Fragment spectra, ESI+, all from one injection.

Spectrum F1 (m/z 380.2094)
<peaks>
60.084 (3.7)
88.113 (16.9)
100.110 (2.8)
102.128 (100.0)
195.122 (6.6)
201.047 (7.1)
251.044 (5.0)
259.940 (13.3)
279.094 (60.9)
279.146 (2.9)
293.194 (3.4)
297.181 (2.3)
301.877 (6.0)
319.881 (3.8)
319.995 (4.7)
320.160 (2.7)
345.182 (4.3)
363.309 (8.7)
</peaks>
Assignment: Low-mass fragments fit 102.128 C6H16N+, 88.113 C5H14N+. No formula scored well. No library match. Elutes at 13.3 min.

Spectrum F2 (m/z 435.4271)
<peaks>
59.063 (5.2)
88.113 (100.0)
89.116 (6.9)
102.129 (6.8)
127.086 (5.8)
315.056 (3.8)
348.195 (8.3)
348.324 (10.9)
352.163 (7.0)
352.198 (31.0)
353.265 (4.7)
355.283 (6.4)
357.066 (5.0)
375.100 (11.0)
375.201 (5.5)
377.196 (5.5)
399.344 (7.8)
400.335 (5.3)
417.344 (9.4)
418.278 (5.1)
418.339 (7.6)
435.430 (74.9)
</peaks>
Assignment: Low-mass fragments fit 102.129 C6H16N+, 88.113 C5H14N+. No formula scored well. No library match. Elutes at 13.6 min.

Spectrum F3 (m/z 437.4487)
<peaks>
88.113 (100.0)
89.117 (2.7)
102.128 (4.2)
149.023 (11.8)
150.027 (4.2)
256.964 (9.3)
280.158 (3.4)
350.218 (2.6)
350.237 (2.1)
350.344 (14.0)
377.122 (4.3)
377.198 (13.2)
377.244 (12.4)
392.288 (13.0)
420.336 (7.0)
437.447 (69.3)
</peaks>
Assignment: Low-mass fragments fit 88.113 C5H14N+. Formula candidates: C28H57N2O+, score 0.11. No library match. Elutes at 14.9 min.

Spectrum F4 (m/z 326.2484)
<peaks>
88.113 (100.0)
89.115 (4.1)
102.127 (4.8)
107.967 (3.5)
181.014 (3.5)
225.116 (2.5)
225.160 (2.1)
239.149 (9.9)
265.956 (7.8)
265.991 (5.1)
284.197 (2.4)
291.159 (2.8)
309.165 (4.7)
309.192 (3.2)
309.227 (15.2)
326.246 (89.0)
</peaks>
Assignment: Low-mass fragments fit 88.113 C5H14N+. Formula candidates: C22H32NO+, score 0.32. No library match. Elutes at 15.6 min.

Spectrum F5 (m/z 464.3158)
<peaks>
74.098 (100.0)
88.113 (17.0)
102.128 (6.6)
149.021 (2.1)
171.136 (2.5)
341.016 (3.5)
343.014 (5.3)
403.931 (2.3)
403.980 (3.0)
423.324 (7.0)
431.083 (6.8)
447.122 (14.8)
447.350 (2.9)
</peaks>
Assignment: Low-mass fragments fit 102.128 C6H16N+, 88.113 C5H14N+. No formula scored well. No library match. Elutes at 16.5 min.

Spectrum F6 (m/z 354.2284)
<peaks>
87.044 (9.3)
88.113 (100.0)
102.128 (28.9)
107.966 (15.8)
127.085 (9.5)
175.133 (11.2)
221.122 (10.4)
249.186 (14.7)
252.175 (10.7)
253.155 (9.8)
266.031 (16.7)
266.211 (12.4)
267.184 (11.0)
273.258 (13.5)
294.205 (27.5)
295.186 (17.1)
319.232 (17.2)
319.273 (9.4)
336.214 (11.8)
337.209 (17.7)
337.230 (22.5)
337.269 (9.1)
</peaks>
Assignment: Formula candidates: C19H32NO5+, score 0.81. If right, neutral C19H31NO5, [M+H]+. If C19H32NO5+: fragment formulas: 294.205 C17H28NO3+, 266.211 C16H28NO2+, 252.175 C18H22N+, 249.186 C16H25O2+, 175.133 C9H19O3+, 102.128 C6H16N+, 88.113 C5H14N+, 87.044 C4H7O2+. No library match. Elutes at 17.5 min.

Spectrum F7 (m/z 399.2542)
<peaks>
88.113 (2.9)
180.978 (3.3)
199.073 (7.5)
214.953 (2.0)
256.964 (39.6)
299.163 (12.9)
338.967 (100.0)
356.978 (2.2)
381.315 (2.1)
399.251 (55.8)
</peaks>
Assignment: Best ion formula, uncertain: C18H40O7P+. Some main peaks are unassigned, so the spectrum may be mixed. Elutes at 18.9 min.

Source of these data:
Sample origin: Mus musculus
Genotype: db/m
Enos background: +/+
Material: retina
Health: control
Study: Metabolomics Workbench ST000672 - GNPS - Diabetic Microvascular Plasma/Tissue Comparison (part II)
